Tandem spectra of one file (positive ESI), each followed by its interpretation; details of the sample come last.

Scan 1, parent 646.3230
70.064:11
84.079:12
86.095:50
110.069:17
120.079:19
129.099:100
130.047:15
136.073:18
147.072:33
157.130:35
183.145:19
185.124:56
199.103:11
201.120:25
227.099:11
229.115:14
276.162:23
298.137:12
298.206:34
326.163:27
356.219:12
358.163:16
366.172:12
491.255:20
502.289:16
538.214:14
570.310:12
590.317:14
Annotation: Fragments with one fitting formula: 86.095 C5H12N+, 70.064 C4H8N+. Retention time: 3.7 min.

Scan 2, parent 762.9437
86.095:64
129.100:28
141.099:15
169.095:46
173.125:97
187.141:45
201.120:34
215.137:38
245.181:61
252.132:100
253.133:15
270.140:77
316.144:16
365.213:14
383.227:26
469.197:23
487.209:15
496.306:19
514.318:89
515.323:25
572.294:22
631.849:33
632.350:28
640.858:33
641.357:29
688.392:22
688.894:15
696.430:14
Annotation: Fragments with one fitting formula: 86.095 C5H12N+. Retention time: 4.1 min.

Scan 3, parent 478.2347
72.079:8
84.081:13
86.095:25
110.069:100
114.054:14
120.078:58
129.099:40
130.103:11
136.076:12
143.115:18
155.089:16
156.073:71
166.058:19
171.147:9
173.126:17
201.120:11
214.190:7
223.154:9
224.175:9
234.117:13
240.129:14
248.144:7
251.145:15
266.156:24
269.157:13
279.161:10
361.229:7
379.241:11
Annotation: Fragments with one fitting formula: 86.095 C5H12N+, 84.081 C5H10N+. Retention time: 3.8 min.

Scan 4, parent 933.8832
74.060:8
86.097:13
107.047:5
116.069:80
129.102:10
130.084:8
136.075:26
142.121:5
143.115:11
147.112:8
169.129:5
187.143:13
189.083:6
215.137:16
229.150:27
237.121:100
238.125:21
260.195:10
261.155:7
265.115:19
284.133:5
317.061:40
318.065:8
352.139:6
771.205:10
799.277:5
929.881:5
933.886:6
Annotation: Fragments with one fitting formula: 116.069 C5H10NO2+, 86.097 C5H12N+, 74.060 C3H8NO+. Retention time: 4.9 min.

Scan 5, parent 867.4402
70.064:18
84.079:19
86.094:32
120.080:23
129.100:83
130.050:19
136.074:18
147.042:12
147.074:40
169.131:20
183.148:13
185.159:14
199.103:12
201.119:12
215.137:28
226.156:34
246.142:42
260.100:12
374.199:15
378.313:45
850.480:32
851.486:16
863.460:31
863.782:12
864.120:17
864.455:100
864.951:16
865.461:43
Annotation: Fragments with one fitting formula: 130.050 C5H8NO3+, 70.064 C4H8N+. Retention time: 3.9 min.

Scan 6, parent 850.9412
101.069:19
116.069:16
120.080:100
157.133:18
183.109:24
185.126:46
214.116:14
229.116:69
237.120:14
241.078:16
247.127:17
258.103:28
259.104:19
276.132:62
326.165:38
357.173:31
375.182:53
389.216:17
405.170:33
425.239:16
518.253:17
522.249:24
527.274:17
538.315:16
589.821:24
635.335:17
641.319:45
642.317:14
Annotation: Fragments with one fitting formula: 116.069 C5H10NO2+. Retention time: 4.8 min.

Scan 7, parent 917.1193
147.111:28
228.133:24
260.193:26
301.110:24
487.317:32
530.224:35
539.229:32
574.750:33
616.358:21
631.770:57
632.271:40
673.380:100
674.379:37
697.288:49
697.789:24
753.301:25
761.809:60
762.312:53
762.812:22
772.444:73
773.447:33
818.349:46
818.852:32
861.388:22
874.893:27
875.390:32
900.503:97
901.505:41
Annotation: Unknown. Retention time: 4.5 min.

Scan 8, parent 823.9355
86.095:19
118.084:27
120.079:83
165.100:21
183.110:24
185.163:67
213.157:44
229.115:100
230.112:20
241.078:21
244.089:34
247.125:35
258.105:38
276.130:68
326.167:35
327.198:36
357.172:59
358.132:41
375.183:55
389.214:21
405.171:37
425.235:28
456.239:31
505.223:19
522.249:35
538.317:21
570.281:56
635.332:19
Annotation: Fragments with one fitting formula: 86.095 C5H12N+. Retention time: 4.8 min.

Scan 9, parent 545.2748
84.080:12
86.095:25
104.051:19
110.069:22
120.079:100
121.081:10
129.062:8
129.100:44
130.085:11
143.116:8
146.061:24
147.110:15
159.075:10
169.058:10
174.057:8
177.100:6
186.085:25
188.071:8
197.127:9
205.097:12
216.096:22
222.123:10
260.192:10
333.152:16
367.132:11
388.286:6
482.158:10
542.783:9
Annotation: Fragments with one fitting formula: 86.095 C5H12N+, 84.080 C5H10N+. Retention time: 3.9 min.

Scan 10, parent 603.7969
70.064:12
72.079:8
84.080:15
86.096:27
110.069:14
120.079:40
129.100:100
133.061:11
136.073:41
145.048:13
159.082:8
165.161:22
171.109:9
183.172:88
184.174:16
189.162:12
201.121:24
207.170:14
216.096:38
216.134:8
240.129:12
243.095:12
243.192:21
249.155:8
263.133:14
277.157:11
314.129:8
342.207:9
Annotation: Fragments with one fitting formula: 86.096 C5H12N+, 84.080 C5H10N+, 70.064 C4H8N+. Retention time: 3.8 min.

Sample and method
Organism or sample type: Solanum tuberosum
Acquired on: maXis
Preparation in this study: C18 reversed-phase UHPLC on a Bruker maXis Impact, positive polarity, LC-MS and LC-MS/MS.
Study design: Metabolite profiling of potato samples, probably covering several varieties or preparations with three replicates each. The runs include blanks and standard mixes.
Method: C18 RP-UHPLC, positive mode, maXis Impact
Study: Food potato 2018
Repository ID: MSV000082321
